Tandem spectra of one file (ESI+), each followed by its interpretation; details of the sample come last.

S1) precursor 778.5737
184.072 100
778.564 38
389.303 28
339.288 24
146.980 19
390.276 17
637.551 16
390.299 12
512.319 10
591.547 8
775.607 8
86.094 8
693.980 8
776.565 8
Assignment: Ion formula probably C45H81NO7P+. Likely class: Glycerophospholipids. Retention time: 10.9 min.
Peaks:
- m/z 778.564 C45H81NO7P+ (precursor)
- m/z 390.299 C24H40NO3+
- m/z 389.303 C25H41O3+
- m/z 339.288 C21H39O3+
- m/z 184.072 C5H15NO4P+

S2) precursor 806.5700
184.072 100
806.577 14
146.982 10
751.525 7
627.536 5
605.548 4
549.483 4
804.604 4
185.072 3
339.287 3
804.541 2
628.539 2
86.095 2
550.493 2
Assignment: C46H81NO8P+; most likely C46H80NO8P as [M+H]+. No structure assigned. Likely class: Glycerophospholipids. Retention time: 11.0 min.
Peaks:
- m/z 751.525 C43H76O8P+ loss of C3H5N
- m/z 605.548 C39H73O4+
- m/z 184.072 C5H15NO4P+

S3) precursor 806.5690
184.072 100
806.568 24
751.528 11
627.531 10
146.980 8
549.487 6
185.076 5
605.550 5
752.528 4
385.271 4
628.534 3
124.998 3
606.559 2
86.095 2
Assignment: C46H81NO8P+; most likely C46H80NO8P as [M+H]+. No structure assigned. Likely class: Glycerophospholipids. Retention time: 11.0 min.
Peaks:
- m/z 806.568 C46H81NO8P+ (precursor)
- m/z 751.528 C43H76O8P+ loss of C3H5N
- m/z 627.531 C41H71O4+
- m/z 605.550 C39H73O4+
- m/z 549.487 C35H65O4+
- m/z 184.072 C5H15NO4P+

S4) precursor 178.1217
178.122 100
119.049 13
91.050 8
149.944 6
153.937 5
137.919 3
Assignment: Ion formula C11H16NO+; adduct and structure open. Retention time: 11.1 min.

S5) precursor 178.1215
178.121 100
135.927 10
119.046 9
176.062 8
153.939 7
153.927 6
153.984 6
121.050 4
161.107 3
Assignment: Ion formula probably C11H16NO+. A better scan would help confirm this. Retention time: 11.1 min.

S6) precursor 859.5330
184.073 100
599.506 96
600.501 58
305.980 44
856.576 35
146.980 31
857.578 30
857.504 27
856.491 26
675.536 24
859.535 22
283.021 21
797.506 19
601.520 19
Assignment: Unknown. Retention time: 11.1 min.

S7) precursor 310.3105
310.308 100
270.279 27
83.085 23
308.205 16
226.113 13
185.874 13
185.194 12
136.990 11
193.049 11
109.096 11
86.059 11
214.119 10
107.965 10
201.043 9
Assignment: Ion formula probably C20H40NO+. Retention time: 11.1 min.

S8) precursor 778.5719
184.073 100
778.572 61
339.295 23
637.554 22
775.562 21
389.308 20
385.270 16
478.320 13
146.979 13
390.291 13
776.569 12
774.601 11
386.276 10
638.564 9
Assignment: Ion formula probably C45H81NO7P+. Retention time: 11.1 min.
Peaks:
- m/z 638.564 C39H77NO3P+
- m/z 637.554 C43H73O3+
- m/z 478.320 C28H47O4P+•
- m/z 389.308 C28H39N+•
- m/z 184.073 C5H15NO4P+

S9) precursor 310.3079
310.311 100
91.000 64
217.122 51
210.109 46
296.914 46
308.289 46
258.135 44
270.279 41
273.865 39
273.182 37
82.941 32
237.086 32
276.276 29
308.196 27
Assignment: Ion formula probably C20H40NO+. A better scan would help confirm this. Retention time: 11.2 min.

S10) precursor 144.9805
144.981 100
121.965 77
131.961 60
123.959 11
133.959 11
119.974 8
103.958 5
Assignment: Reads as inorganic or metal-containing ion. Retention time: 11.2 min.

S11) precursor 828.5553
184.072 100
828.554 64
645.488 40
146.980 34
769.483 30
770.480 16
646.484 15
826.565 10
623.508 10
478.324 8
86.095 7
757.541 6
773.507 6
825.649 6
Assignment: Ion formula C46H80NNaO8P+; adduct and structure open. Likely class: Glycerophospholipids. A better scan would help confirm this. Retention time: 11.2 min.
Peaks:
- m/z 828.554 C46H80NNaO8P+ (precursor)
- m/z 770.480 C43H72NaO8P+•
- m/z 645.488 C43H65O4+
- m/z 623.508 C36H73NaO4P+
- m/z 86.095 C5H12N+

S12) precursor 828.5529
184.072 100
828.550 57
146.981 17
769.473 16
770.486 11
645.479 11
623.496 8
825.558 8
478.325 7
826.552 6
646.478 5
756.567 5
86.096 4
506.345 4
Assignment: Ion formula probably C46H80NNaO8P+. Likely class: Glycerophospholipids. Retention time: 11.2 min.
Peaks:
- m/z 828.550 C46H80NNaO8P+ (precursor)
- m/z 770.486 C43H72NaO8P+•
- m/z 769.473 C43H71NaO8P+ loss of C3H9N
- m/z 146.981 C2H5NaO4P+
- m/z 86.096 C5H12N+

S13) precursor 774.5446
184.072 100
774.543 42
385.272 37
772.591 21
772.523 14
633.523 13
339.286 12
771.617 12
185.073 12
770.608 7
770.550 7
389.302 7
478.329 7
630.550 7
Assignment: Ion formula probably C45H77NO7P+. Likely class: Glycerophospholipids. Retention time: 11.3 min.
Peaks:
- m/z 774.543 C45H77NO7P+ (precursor)
- m/z 633.523 C43H69O3+
- m/z 389.302 C25H41O3+
- m/z 339.286 C21H39O3+
- m/z 184.072 C5H15NO4P+

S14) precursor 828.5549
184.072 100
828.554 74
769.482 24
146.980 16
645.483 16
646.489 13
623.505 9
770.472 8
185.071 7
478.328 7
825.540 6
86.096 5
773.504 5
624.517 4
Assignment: Ion formula probably C46H80NNaO8P+. Likely class: Glycerophospholipids. Retention time: 11.3 min.
Peaks:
- m/z 828.554 C46H80NNaO8P+ (precursor)
- m/z 770.472 C42H70NNaO8P+ loss of C4H10
- m/z 146.980 C2H5NaO4P+
- m/z 86.096 C5H12N+

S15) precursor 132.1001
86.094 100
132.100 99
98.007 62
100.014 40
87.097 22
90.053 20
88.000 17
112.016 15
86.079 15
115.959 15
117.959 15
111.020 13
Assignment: Losses from the precursor: C3H6 to 90.053, CH2O2 to 86.094. Retention time: 11.3 min.

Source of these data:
Organism or sample type: Mus musculus
MS platform: maXis
Health: autism spectrum disorder model
Data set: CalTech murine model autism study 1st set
